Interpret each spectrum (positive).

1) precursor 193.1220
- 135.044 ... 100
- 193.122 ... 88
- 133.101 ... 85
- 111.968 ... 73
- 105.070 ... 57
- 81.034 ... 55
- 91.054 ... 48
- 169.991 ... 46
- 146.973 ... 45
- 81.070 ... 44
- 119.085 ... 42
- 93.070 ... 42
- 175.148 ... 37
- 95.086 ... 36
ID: [M+H-H2O]+ of C12H18O3; a weak lead is Jasmonic acid, CCC=CCC1C(=O)CCC1CC(=O)O or something close to it. It comes off at 322 s.
Peaks: 81.034: C5H5O+ (loss of C7H12O); 81.070: C6H9+ (loss of C6H8O2); 91.054: C7H7+ (loss of C5H10O2); 93.070: C7H9+ (loss of C5H8O2); 95.086: C7H11+ (loss of C5H6O2); 105.070: C8H9+ (loss of C4H8O2); 119.085: C9H11+ (loss of C3H6O2); 133.101: C10H13+ (loss of C2H4O2); 135.044: C8H7O2+ (loss of C4H10); 193.122: precursor
Chance of each structure for C12H18O3 [M+H-H2O]+: Jasmonic acid, CCC=CCC1C(=O)CCC1CC(=O)O: 0.13; none of these: 0.87

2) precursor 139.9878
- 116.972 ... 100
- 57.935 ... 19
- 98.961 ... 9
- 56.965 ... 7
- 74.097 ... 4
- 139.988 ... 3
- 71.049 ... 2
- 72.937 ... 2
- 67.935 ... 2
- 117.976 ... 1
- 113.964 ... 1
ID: Likely inorganic or metal-containing ion. This scan alone may not settle the call. It comes off at 326 s.

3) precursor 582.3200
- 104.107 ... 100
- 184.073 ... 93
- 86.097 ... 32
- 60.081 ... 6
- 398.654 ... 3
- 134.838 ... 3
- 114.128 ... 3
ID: Tentative composition C30H49NO8P+. Likely class: Glycerophospholipids. It comes off at 309 s.
Peaks: 60.081: C3H10N+; 86.097: C5H12N+; 104.107: C5H14NO+; 184.073: C5H15NO4P+

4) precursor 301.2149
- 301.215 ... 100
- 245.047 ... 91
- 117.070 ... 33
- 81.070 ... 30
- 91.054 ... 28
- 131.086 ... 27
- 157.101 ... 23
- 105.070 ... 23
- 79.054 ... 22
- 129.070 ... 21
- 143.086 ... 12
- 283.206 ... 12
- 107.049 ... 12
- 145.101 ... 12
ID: Tentative composition C20H29O2+. This scan alone may not settle the call. It comes off at 317 s.
Peaks: 79.054: C6H7+; 81.070: C6H9+; 91.054: C7H7+; 105.070: C8H9+ (loss of C12H20O2); 107.049: C7H7O+ (loss of C13H22O); 117.070: C9H9+ (loss of C11H20O2); 129.070: C10H9+ (loss of C10H20O2); 131.086: C10H11+ (loss of C10H18O2); 143.086: C11H11+ (loss of C9H18O2); 145.101: C11H13+ (loss of C9H16O2); 157.101: C12H13+ (loss of C8H16O2); 283.206: C20H27O+ (loss of H2O); 301.215: precursor
Chance of each structure: Etynodiol, C#CC1(O)CCC2C3CCC4=CC(O)CCC4C3CCC21C as [M+H]+: 0.20; Prostaglandin A1, CCCCCC(O)C=CC1C=CC(=O)C1CCCCCCC(=O)O as [M+H-2H2O]+: 0.03; none of these: 0.77

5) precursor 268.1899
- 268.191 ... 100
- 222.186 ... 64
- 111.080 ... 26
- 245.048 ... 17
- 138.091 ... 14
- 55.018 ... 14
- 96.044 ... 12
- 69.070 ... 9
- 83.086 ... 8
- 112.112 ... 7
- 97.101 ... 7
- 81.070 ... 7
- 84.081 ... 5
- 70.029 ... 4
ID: C15H26NO3+; most likely C15H25NO3 as [M+H]+. No structure assigned. Likely class: Carboxylic acids and derivatives. It comes off at 330 s.
Peaks: 55.018: C3H3O+; 69.070: C5H9+ (loss of C10H17NO3); 70.029: C3H4NO+ (loss of C12H22O2); 81.070: C6H9+ (loss of C9H17NO3); 83.086: C6H11+ (loss of C9H15NO3); 84.081: C5H10N+ (loss of C10H16O3); 96.044: C5H6NO+ (loss of C10H20O2); 97.101: C7H13+ (loss of C8H13NO3); 111.080: C7H11O+ (loss of C8H15NO2); 112.112: C7H14N+ (loss of C8H12O3); 138.091: C8H12NO+ (loss of C7H14O2); 222.186: C14H24NO+ (loss of CH2O2); 268.191: precursor

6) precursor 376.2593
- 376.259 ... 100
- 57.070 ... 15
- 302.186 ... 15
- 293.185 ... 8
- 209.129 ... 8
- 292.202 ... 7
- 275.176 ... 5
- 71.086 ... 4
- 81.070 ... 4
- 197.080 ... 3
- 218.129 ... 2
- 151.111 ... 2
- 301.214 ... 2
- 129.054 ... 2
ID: [M+H]+ of C21H33N3O3; best candidate, uncertain: CC(C)(C)C(=O)Nc1cc(NC(=O)C(C)(C)C)cc(NC(=O)C(C)(C)C)c1. It comes off at 321 s.
Peaks: 57.070: C4H9+; 71.086: C5H11+; 81.070: C6H9+; 129.054: C6H9O3+; 151.111: C10H15O+; 197.080: C8H11N3O3+•; 209.129: C11H17N2O2+ (loss of C10H17NO); 218.129: C12H16N3O+ (loss of C9H18O2); 275.176: C16H23N2O2+ (loss of C5H11NO); 292.202: C16H26N3O2+ (loss of C5H8O); 293.185: C16H25N2O3+ (loss of C5H9N); 301.214: C18H27N3O+•; 302.186: C17H24N3O2+ (loss of C4H10O); 376.259: precursor
Chance of each structure for C21H33N3O3 [M+H]+: CC(C)(C)C(=O)Nc1cc(NC(=O)C(C)(C)C)cc(NC(=O)C(C)(C)C)c1: 0.56; CC(C)(C)C(=O)Nc1cccc(NC(=O)C(C)(C)C)c1NC(=O)C(C)(C)C: 0.04; none of these: 0.40

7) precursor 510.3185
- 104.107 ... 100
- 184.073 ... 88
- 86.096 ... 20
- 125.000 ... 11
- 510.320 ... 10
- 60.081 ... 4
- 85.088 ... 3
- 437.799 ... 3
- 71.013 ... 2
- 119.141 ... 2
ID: Tentatively the lipid LPC 16:1;O (C24H48NO8P, [M+H]+). It comes off at 311 s.
Peaks: 86.096: C5H12N+; 104.107: C5H14NO+; 125.000: C2H6O4P+; 184.073: C5H15NO4P+; 510.320: precursor

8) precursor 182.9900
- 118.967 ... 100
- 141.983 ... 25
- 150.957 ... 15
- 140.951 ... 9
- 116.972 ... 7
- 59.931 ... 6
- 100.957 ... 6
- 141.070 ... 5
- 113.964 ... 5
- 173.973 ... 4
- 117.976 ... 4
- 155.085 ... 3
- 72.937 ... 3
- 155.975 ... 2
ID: Likely inorganic or metal-containing ion. It comes off at 320 s.

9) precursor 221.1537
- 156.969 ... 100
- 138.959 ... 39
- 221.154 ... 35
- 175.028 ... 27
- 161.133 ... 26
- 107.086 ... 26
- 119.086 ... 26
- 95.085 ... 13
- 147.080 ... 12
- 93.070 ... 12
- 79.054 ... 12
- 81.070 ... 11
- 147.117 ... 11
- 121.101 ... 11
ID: The ion is C14H21O2+. It comes off at 329 s.
Peaks: 79.054: C6H7+ (loss of C8H14O2); 81.070: C6H9+ (loss of C8H12O2); 93.070: C7H9+ (loss of C7H12O2); 95.085: C7H11+ (loss of C7H10O2); 107.086: C8H11+ (loss of C6H10O2); 119.086: C9H11+ (loss of C5H10O2); 121.101: C9H13+ (loss of C5H8O2); 147.080: C10H11O+ (loss of C4H10O); 147.117: C11H15+ (loss of C3H6O2); 161.133: C12H17+ (loss of C2H4O2); 221.154: precursor
Chance of each structure for C14H20O2 [M+H]+: (4-methyl-8-methylidene-2-adamantyl) acetate, C=C1C2CC3CC1C(OC(C)=O)C(C2)C3C: 0.05; 2-[3]-ladderane ethanoic acid, O=C(O)CC1CCC2C(C1)C1C3CCC3C21: 0.05; none of these: 0.90

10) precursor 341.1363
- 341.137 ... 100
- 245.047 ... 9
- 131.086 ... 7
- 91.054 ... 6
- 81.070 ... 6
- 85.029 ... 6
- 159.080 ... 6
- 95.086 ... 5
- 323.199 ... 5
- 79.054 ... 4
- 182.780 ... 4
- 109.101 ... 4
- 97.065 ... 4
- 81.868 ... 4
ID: C18H22NaO5+; most likely C18H22O5 as [M+Na]+. No structure assigned. Another ion of the same compound would help confirm this. It comes off at 313 s.
Peaks: 79.054: C6H7+; 81.070: C6H9+; 85.029: C4H5O2+; 91.054: C7H7+; 95.086: C7H11+; 97.065: C6H9O+; 109.101: C8H13+; 131.086: C10H11+; 159.080: C11H11O+ (loss of C7H11NaO4); 341.137: precursor

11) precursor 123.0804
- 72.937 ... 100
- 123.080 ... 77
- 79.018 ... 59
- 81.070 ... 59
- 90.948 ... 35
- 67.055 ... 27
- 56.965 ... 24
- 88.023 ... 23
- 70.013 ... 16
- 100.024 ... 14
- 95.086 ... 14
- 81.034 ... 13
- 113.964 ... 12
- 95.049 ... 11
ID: The ion is C8H11O+. Possibly formed in the source. It comes off at 324 s.

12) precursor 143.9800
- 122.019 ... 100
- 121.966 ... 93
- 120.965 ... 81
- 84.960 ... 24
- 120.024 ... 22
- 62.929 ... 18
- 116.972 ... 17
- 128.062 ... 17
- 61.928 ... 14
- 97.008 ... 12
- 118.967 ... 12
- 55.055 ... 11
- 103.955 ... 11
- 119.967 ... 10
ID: Likely inorganic or metal-containing ion. It comes off at 321 s.

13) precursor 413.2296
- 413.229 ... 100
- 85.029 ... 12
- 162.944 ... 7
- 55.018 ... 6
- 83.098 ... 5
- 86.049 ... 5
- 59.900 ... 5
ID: Tentative composition C23H34NaO5+. Another ion of the same compound would help confirm this. It comes off at 317 s.

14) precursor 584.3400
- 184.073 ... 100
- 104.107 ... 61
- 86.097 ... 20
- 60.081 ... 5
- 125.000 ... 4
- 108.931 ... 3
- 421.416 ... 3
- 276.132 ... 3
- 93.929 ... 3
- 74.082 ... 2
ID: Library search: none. Candidate ion formulas, none certain: C28H51NNaO10+ (81% of fragment height). Fragments with one fitting formula: 104.107 C5H14NO+, 86.097 C5H12N+. It comes off at 303 s.

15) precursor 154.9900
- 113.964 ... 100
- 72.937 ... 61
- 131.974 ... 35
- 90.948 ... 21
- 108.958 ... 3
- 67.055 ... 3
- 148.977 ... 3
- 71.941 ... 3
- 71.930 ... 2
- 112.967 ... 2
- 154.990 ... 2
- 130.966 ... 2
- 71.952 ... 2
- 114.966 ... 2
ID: Likely inorganic or metal-containing ion. It comes off at 326 s.

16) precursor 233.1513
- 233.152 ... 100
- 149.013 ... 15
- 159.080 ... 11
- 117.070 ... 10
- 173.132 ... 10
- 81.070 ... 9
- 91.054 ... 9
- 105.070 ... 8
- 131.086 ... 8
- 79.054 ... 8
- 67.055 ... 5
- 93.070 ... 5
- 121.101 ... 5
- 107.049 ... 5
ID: Tentative composition C13H22NaO2+. Another ion of the same compound would help confirm this. It comes off at 314 s.
Peaks: 67.055: C5H7+ (loss of C8H15NaO2); 79.054: C6H7+ (loss of C7H15NaO2); 81.070: C6H9+ (loss of C7H13NaO2); 91.054: C7H7+ (loss of C6H15NaO2); 93.070: C7H9+ (loss of C6H13NaO2); 105.070: C8H9+ (loss of C5H13NaO2); 107.049: C7H7O+ (loss of C6H15NaO); 117.070: C9H9+ (loss of C4H13NaO2); 121.101: C9H13+ (loss of C4H9NaO2); 131.086: C10H11+ (loss of C3H11NaO2); 173.132: C13H17+ (loss of H5NaO2); 233.152: precursor

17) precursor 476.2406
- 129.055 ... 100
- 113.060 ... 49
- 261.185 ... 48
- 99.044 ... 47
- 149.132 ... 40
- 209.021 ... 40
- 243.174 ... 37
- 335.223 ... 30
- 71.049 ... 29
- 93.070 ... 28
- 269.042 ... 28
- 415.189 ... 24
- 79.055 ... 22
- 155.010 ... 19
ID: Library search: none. Candidate ion formulas, none certain: C22H39NO8P+ (100% of fragment height). Top candidate: [M+H]+ of C22H38NO8P. Under C22H39NO8P+: peaks explained: 415.189 C20H32O7P+, 335.223 C20H31O4+, 269.042 C8H14O8P+, 261.185 C17H25O2+, 243.174 C17H23O+, 209.021 C6H10O6P+, 155.010 C3H8O5P+, 149.132 C11H17+, 129.055 C6H9O3+, 113.060 C6H9O2+, 99.044 C5H7O2+, 93.070 C7H9+, 79.055 C6H7+, 71.049 C4H7O+. Neutral losses: C2H8NO4P to 335.223. It comes off at 304 s.

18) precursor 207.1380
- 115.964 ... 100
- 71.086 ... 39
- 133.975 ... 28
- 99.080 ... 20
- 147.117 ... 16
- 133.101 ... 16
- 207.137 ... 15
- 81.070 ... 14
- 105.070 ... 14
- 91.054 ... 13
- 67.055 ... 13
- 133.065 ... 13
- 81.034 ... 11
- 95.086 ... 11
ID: Tentative composition C13H19O2+. It comes off at 326 s.
Peaks: 67.055: C5H7+ (loss of C8H12O2); 71.086: C5H11+ (loss of C8H8O2); 81.034: C5H5O+ (loss of C8H14O); 81.070: C6H9+ (loss of C7H10O2); 91.054: C7H7+ (loss of C6H12O2); 95.086: C7H11+ (loss of C6H8O2); 99.080: C6H11O+ (loss of C7H8O); 105.070: C8H9+ (loss of C5H10O2); 133.065: C9H9O+ (loss of C4H10O); 133.101: C10H13+ (loss of C3H6O2); 147.117: C11H15+ (loss of C2H4O2); 207.137: precursor

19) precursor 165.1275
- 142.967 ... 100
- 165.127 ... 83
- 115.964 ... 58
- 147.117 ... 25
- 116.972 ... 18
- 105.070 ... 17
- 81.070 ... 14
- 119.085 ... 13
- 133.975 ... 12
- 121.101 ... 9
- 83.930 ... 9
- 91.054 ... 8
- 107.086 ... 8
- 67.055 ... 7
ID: The ion is C11H17O+. Much of the strong signal is not assigned to this ion. It comes off at 329 s.

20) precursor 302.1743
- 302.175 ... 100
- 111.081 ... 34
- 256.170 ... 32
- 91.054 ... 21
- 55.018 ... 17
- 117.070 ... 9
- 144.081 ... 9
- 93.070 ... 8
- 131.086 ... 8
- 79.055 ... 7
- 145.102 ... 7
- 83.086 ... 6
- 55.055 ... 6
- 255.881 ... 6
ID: The ion is C18H24NO3+. This scan alone may not settle the call. It comes off at 332 s.
Peaks: 55.018: C3H3O+; 55.055: C4H7+; 79.055: C6H7+; 83.086: C6H11+; 91.054: C7H7+; 93.070: C7H9+; 111.081: C7H11O+ (loss of C11H13NO2); 117.070: C9H9+ (loss of C9H15NO3); 131.086: C10H11+ (loss of C8H13NO3); 144.081: C10H10N+ (loss of C8H14O3); 145.102: C11H13+ (loss of C7H11NO3); 256.170: C17H22NO+ (loss of CH2O2); 302.175: precursor

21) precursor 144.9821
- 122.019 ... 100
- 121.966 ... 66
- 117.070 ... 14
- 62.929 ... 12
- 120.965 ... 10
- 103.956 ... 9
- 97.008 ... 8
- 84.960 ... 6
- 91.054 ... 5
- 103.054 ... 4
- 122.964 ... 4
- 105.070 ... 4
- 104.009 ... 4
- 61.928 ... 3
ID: Probably not a sample metabolite as such: iron adduct ion, FeC3H7NO2+. This scan alone may not settle the call. It comes off at 307 s.

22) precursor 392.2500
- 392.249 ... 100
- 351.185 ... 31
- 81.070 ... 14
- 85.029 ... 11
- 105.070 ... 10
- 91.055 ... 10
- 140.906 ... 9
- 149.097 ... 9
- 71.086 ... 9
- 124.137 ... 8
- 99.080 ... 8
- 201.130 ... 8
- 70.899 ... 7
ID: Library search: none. No confident formula. Fragments with one fitting formula: 105.070 C8H9+, 99.080 C6H11O+, 91.055 C7H7+, 85.029 C4H5O2+, 81.070 C6H9+. It comes off at 324 s.

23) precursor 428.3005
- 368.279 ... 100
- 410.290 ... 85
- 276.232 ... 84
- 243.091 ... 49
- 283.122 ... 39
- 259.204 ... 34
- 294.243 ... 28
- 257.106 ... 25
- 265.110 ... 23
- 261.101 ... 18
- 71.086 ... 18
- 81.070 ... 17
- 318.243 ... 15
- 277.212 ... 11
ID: Tentative composition C23H42NO6+. It comes off at 309 s.
Peaks: 71.086: C5H11+; 81.070: C6H9+; 276.232: C18H30NO+ (loss of C5H12O5); 294.243: C18H32NO2+ (loss of C5H10O4); 318.243: C20H32NO2+ (loss of C3H10O4); 368.279: C21H38NO4+ (loss of C2H4O2); 410.290: C23H40NO5+ (loss of H2O)

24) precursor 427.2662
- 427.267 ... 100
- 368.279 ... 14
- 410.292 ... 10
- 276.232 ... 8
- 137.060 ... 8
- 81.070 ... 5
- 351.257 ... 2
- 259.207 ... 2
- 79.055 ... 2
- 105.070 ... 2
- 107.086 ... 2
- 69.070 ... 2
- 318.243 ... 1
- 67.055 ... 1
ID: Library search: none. No confident formula. Fragments with one fitting formula: 107.086 C8H11+, 105.070 C8H9+, 81.070 C6H9+, 79.055 C6H7+, 69.070 C5H9+, 67.055 C5H7+. It comes off at 307 s.

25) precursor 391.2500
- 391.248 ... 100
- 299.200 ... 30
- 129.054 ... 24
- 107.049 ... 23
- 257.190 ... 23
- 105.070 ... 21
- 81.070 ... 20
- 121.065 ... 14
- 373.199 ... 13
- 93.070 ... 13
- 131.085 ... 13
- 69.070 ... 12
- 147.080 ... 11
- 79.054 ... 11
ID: Tentative composition C23H35O5+. It comes off at 315 s.
Peaks: 69.070: C5H9+; 79.054: C6H7+; 81.070: C6H9+; 93.070: C7H9+; 105.070: C8H9+; 107.049: C7H7O+; 121.065: C8H9O+; 129.054: C6H9O3+; 131.085: C10H11+; 147.080: C10H11O+; 257.190: C18H25O+ (loss of C5H10O4); 299.200: C20H27O2+ (loss of C3H8O3); 391.248: precursor
Chance of each structure: CCCCCC(O)C=CC1C=CC(=O)C1CC=CCCCC(=O)OC(CO)CO as [M+H-H2O]+: 0.07; CCCCCC(O)C=CC1C2CC(OO2)C1CC=CCCCC(=O)OCC(O)CO as [M+H-2H2O]+: 0.04; CCCCCC(O)C=CC1C(=O)C=CC1CC=CCCCC(=O)OC(CO)CO as [M+H-H2O]+: 0.04; none of these: 0.85

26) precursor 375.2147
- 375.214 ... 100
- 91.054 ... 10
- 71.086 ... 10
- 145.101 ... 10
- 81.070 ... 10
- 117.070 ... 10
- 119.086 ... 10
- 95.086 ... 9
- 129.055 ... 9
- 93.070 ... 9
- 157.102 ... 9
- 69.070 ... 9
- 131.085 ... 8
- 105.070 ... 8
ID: The ion is C20H32NaO5+. This scan alone may not settle the call. It comes off at 331 s.
Peaks: 69.070: C5H9+; 71.086: C5H11+; 81.070: C6H9+; 91.054: C7H7+; 93.070: C7H9+; 95.086: C7H11+; 105.070: C8H9+; 117.070: C9H9+; 119.086: C9H11+; 129.055: C6H9O3+; 131.085: C10H11+; 145.101: C11H13+; 157.102: C12H13+; 375.214: precursor
Chance of each structure for C20H32O5 [M+Na]+: Thromboxane A2, CCCCCC(O)C=CC1OC2CC(O2)C1CC=CCCCC(=O)O: 0.21; Levuglandin D2, CCCCCC(O)C=CC(C(C)=O)C(C=O)CC=CCCCC(=O)O: 0.03; CCCCCC=CC=CC1CC(C(O)CC=CCCCC(=O)O)OO1: 0.03; none of these: 0.73

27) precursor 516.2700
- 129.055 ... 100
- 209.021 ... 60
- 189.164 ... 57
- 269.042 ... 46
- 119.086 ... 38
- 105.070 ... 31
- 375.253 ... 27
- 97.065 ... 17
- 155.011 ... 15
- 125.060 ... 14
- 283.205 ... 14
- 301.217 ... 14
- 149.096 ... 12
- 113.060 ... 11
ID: Tentatively the lipid LPE 20:5;O (C25H42NO8P, [M+H]+). It comes off at 330 s.
Peaks: 97.065: C6H9O+; 105.070: C8H9+; 113.060: C6H9O2+; 119.086: C9H11+; 125.060: C7H9O2+; 129.055: C6H9O3+; 149.096: C10H13O+; 155.011: C3H8O5P+; 189.164: C14H21+; 209.021: C6H10O6P+; 269.042: C8H14O8P+; 283.205: C20H27O+; 301.217: C20H29O2+; 375.253: C23H35O4+ (loss of C2H8NO4P)

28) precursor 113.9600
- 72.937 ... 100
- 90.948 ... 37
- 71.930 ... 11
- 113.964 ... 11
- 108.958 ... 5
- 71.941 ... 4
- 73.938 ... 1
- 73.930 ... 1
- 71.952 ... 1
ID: Likely inorganic or metal-containing ion. It comes off at 310 s.

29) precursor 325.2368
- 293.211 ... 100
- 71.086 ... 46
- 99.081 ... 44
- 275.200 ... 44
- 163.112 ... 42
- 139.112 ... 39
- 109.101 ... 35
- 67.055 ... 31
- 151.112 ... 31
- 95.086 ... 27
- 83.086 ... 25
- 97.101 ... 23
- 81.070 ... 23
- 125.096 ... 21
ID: Tentatively the lipid FA 18:3;O2 methyl ester (C19H32O4, [M+H]+). It comes off at 328 s.
Peaks: 67.055: C5H7+; 71.086: C5H11+; 81.070: C6H9+; 83.086: C6H11+; 95.086: C7H11+; 97.101: C7H13+; 99.081: C6H11O+; 109.101: C8H13+; 125.096: C8H13O+; 139.112: C9H15O+ (loss of C10H18O3); 151.112: C10H15O+ (loss of C9H18O3); 163.112: C11H15O+ (loss of C8H18O3); 275.200: C18H27O2+ (loss of CH6O2); 293.211: C18H29O3+ (loss of CH4O)

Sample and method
Organism: Mus musculus
Mass spectrometer: Q Exactive
Sample: extract: methanol-water (1:1); sex: female; method: C18 reverse phase, positive ESI, Q Exactive; material: kidney
Dataset: ABX 3D Mouse Plates 17-21
